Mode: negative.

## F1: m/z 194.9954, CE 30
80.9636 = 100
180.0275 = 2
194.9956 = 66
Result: Ion formula probably C5H7O6S-. A better scan would help confirm this. (p = 0.85). It comes off at 300 s.
Annotated peaks: 80.9636: HO3S- | 194.9956: C5H7O6S- (precursor)

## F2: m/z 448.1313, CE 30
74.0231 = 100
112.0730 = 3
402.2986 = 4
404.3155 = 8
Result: Likely multiply charged ion. This ion alone may not settle the call. (p = 0.90). It comes off at 297 s.

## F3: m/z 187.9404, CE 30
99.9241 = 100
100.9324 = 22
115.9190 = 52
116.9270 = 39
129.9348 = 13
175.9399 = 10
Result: Likely inorganic or metal-containing ion. (p = 0.80). It comes off at 286 s.

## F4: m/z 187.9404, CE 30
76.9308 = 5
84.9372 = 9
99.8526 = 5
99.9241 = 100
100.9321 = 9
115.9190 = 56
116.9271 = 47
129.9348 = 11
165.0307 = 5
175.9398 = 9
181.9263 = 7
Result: Likely inorganic or metal-containing ion. (p = 0.80). It comes off at 309 s.

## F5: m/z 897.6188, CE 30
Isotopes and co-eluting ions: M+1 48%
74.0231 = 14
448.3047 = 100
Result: Ion formula probably C52H85N2O10-. (p = 0.76). It comes off at 291 s.
Annotated peaks: 74.0231: C2H4NO2- | 448.3047: C29H40N2O2-•

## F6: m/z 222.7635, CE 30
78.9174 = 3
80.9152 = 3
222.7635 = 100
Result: Likely inorganic or metal-containing ion. (p = 0.80). It comes off at 278 s.

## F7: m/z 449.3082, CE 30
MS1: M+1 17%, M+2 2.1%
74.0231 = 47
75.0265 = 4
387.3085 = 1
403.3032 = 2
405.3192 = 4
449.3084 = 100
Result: [M-H]- of C26H43NO5; probably Glycoursodeoxycholic acid, CC(CCC(=O)NCC(=O)O)C1CCC2C3C(O)CC4CC(O)CCC4(C)C3CCC12C or a near isomer. The selected precursor is its M+1 isotope peak. (p = 0.89). It comes off at 295 s.

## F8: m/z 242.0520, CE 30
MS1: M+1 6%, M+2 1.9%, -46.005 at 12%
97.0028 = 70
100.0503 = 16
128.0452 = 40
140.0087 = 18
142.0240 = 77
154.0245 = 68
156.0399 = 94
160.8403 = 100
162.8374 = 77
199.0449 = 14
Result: Ion formula probably C7H8N5O5-. (p = 0.79). It comes off at 280 s.
Annotated peaks: 97.0028: C3HN2O2- | 100.0503: C3H6N3O- | 128.0452: C4H6N3O2- | 140.0087: C4H2N3O3- | 142.0240: C4H4N3O3- | 154.0245: C5H4N3O3- loss of C2H4N2O2 | 156.0399: C5H6N3O3- loss of C2H2N2O2 | 199.0449: C6H7N4O4- loss of HNCO

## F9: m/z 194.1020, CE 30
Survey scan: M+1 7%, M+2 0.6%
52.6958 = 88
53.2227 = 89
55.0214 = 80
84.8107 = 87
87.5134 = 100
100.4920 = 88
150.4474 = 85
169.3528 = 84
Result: Ion formula probably C7H16NO5-. A better scan would help confirm this. Much of the strong signal is not assigned to this ion. It comes off at 323 s.

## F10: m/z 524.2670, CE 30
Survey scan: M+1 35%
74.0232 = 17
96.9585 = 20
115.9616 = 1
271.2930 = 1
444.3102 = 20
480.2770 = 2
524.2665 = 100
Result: Ion formula probably C27H42NO7S-. (p = 0.68). It comes off at 315 s.
Annotated peaks: 74.0232: C2H4NO2- | 96.9585: HO4S- | 524.2665: C27H42NO7S- (precursor)

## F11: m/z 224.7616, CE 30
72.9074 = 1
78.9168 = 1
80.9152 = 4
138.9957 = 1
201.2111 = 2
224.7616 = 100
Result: Likely inorganic or metal-containing ion. (p = 0.80). It comes off at 279 s.

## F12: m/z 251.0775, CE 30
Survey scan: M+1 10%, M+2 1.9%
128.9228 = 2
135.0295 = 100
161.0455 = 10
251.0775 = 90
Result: Likely Deoxyinosine, O=c1[nH]cnc2c1ncn2C1CC(O)C(CO)O1 (C10H12N4O4, [M-H]-). (p = 0.75). It comes off at 325 s.
Structure candidates for C10H12N4O4 [M-H]-, most likely first: Deoxyinosine, O=c1[nH]cnc2c1ncn2C1CC(O)C(CO)O1 75% | other 25%
Annotated peaks: 135.0295: C5H3N4O- (*n1cnc2c(=O)[nH]cnc21) | 161.0455: C7H5N4O- loss of C3H6O3 | 251.0775: C10H11N4O4- (precursor)

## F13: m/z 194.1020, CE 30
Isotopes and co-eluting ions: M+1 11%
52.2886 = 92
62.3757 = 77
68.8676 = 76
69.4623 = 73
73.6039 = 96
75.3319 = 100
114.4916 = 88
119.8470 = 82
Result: Ion formula probably C7H16NO5-. A better scan would help confirm this. Much of the strong signal is not assigned to this ion. It comes off at 320 s.

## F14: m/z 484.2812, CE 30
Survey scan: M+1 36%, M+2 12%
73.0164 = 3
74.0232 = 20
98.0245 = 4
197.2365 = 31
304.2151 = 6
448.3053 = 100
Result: Ion formula probably C26H43ClNO5-. A better scan would help confirm this. It comes off at 288 s.

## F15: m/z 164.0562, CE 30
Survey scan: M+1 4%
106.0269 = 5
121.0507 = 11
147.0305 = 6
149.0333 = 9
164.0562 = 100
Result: Tentatively 7-MeG, Cn1cnc2nc(N)nc(O)c21 (C6H7N5O, [M-H]-). (p = 0.51). It comes off at 335 s.
Structure candidates for C6H7N5O [M-H]-, most likely first: 7-MeG, Cn1cnc2nc(N)nc(O)c21 51% | 9-Methylguanine, Cn1cnc2c(O)nc(N)nc21 6% | 3-Methyl-guanine, Cn1c(N)nc(=O)c2[nH]cnc21 4% | other 39%
Annotated peaks: 106.0269: C4H2N4-• | 121.0507: C5H5N4- loss of HNCO | 149.0333: C5H3N5O-• | 164.0562: C6H6N5O- (precursor)

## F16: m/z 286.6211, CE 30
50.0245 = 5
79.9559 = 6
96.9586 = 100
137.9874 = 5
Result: Likely multiply charged ion. This ion alone may not settle the call. (p = 0.90). It comes off at 334 s.

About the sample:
Sample origin: Homo sapiens
MS platform: Thermo Q Exactive Plus Orbitrap
This injection: method: HILIC, negative mode; material: jejunum lumen supernatant; time: time point 12; factor: Time point 12
Title: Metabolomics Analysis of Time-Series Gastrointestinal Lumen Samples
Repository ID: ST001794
